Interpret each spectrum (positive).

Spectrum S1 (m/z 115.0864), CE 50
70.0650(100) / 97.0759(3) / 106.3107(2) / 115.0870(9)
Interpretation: Composition C5H11N2O+; not identified further. Class: Carboxylic acids and derivatives. Eluted at 13.5 min.
Possible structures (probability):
  3-aminopiperidin-2-one, NC1CCCNC1=O as [M+H]+, p=0.27
  Ornithine, NCCCC(N)C(=O)O as [M+H-H2O]+, p=0.27
  prolinamide, NC(=O)C1CCCN1 as [M+H]+, p=0.07
  none of these, p=0.39
Annotated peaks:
  115.0870 C5H11N2O+ (precursor)
  70.0650 C4H8N+ loss of CH3NO

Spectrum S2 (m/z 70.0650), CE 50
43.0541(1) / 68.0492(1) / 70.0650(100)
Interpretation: Composition C4H8N+; not identified further. Eluted at 13.5 min.
Annotated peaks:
  70.0650 C4H8N+ (precursor)
  43.0541 C3H7+ loss of HCN

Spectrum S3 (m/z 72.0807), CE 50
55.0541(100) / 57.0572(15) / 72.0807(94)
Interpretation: Composition C4H10N+; not identified further. Eluted at 13.5 min.
Annotated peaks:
  72.0807 C4H10N+ (precursor)
  55.0541 C4H7+ loss of NH3

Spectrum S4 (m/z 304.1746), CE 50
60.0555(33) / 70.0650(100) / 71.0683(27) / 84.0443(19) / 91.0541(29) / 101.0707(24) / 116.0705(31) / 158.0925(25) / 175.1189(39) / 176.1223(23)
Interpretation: Low-mass fragments fit 158.0925 C6H12N3O2+, 116.0705 C5H10NO2+, 101.0707 C4H9N2O+, 91.0541 C7H7+, 84.0443 C4H6NO+, 70.0650 C4H8N+. Possible markers: 91.0541 (benzyl or tropylium), 84.0443 (glutamate or glutamine fragment), 70.0650 (proline immonium). The spectrum may be mixed. Eluted at 13.5 min.

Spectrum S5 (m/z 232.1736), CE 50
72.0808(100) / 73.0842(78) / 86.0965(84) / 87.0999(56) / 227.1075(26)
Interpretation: Tentatively ValylIsoleucine, CCC(C)C(NC(=O)C(N)C(C)C)C(=O)O or a related isomer (C11H22N2O3, [M+H]+). Class: Carboxylic acids and derivatives. What was isolated is the M+1 isotope of that ion. Eluted at 13.5 min.

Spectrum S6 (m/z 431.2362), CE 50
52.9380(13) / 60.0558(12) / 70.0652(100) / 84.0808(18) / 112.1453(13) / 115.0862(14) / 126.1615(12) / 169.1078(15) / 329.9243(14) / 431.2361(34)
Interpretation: Low-mass fragments fit 115.0862 C5H11N2O+, 84.0808 C5H10N+, 70.0652 C4H8N+. Possible markers: 84.0808 (lysine or pipecolate immonium), 70.0652 (proline immonium). Formula candidates: C24H35N2O3S+, score 0.12. Eluted at 13.5 min.

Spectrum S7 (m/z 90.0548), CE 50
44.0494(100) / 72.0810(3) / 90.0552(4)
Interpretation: Ion C3H8NO2+, likely [M+H]+ of C3H7NO2; structure open. Eluted at 13.5 min.
Possible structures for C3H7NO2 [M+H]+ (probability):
  Alanine, CC(N)C(=O)O, p=0.34
  Sarcosine, CNCC(=O)O, p=0.04
  beta-Alanine, NCCC(=O)O, p=0.04
  none of these, p=0.58
Annotated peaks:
  90.0552 C3H8NO2+ (precursor)
  44.0494 C2H6N+ loss of CH2O2

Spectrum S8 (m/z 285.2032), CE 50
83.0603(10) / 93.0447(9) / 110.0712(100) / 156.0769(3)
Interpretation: Formula candidates: C12H25N6O2+, score 0.57. Top candidate: [M+H]+ of C12H24N6O2. Under C12H25N6O2+: fragments: 110.0712 C5H8N3+, 93.0447 C5H5N2+, 83.0603 C4H7N2+. The spectrum may be mixed. Eluted at 13.5 min.

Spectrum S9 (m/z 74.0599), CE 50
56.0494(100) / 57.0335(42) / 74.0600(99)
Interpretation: Composition C3H8NO+; not identified further. May be an in-source fragment. Eluted at 13.5 min.
Annotated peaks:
  74.0600 C3H8NO+ (precursor)
  57.0335 C3H5O+ loss of NH3
  56.0494 C3H6N+ loss of H2O

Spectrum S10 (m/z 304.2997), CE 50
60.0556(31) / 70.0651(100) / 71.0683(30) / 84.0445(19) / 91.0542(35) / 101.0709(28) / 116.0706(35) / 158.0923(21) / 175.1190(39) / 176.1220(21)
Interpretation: Likely Benzododecinium, CCCCCCCCCCCC[N+](C)(C)Cc1ccccc1 or a close isomer (C21H38N, [M]+). Much of the strong signal is not assigned to this ion. The spectrum may be mixed. Eluted at 13.5 min.

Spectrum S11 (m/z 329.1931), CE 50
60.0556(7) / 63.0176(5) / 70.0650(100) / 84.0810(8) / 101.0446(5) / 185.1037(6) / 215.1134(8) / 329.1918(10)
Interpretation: Tentatively Pro-Arg-Gly, NC(N)=NCCCC(NC(=O)C1CCCN1)C(=O)NCC(=O)O or a related isomer (C13H24N6O4, [M+H]+). Class: Polypeptides. Eluted at 13.5 min.
Possible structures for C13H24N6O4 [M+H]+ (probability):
  Pro-Arg-Gly, NC(N)=NCCCC(NC(=O)C1CCCN1)C(=O)NCC(=O)O, p=0.67
  none of these, p=0.33
Annotated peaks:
  329.1918 C13H25N6O4+ (precursor)
  215.1134 C8H15N4O3+ loss of C5H10N2O
  185.1037 C7H13N4O2+ loss of C6H12N2O2
  84.0810 C5H10N+
  70.0650 C4H8N+

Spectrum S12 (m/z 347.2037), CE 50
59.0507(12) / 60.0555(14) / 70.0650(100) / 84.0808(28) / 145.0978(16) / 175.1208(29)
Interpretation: Ion C13H27N6O5+, likely [M+H]+ of C13H26N6O5; structure open. A better scan would help confirm this. Eluted at 13.5 min.
Annotated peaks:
  145.0978 C6H13N2O2+
  84.0808 C5H10N+
  70.0650 C4H8N+

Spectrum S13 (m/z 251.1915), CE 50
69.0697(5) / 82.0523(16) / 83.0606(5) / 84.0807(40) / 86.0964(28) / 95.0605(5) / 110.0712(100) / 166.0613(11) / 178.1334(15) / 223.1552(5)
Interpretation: Low-mass fragments fit 86.0964 C5H12N+. Possible markers: 86.0964 (leucine or isoleucine immonium). The spectrum may be mixed. Eluted at 13.6 min.

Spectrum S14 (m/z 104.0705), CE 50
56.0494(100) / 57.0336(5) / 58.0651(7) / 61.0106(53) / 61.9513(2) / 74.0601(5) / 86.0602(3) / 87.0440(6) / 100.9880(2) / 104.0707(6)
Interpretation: Ion C4H10NO2+, likely [M+H]+ of C4H9NO2; structure open. Eluted at 13.6 min.
Possible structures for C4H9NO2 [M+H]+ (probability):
  (3-aminooxetan-3-yl)methanol, NC1(CO)COC1, p=0.11
  none of these, p=0.89
Annotated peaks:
  104.0707 C4H10NO2+ (precursor)
  87.0440 C4H7O2+ loss of NH3
  74.0601 C3H8NO+ loss of CH2O
  58.0651 C3H8N+ loss of CH2O2
  57.0336 C3H5O+ loss of CH5NO
  56.0494 C3H6N+ loss of CH4O2

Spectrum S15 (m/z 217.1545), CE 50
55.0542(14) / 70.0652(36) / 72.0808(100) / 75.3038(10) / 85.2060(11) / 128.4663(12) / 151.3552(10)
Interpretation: Ion C10H21N2O3+, likely [M+H]+ of C10H20N2O3; structure open. Class: Carboxylic acids and derivatives. Eluted at 13.6 min.
Possible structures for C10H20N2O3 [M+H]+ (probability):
  Valylvaline, CC(C)C(N)C(=O)NC(C(=O)O)C(C)C, p=0.15
  none of these, p=0.85
Annotated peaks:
  72.0808 C4H10N+ loss of C6H11NO3
  70.0652 C4H8N+ loss of C6H13NO3
  55.0542 C4H7+ loss of C6H14N2O3

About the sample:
Organism or sample type: Escherichia coli
Instrument: Thermo Orbitrap Exploris 240
Strain: clinical isolate
Time: 4 h
Material: culture supernatant
Dose: 4x MIC
Dataset: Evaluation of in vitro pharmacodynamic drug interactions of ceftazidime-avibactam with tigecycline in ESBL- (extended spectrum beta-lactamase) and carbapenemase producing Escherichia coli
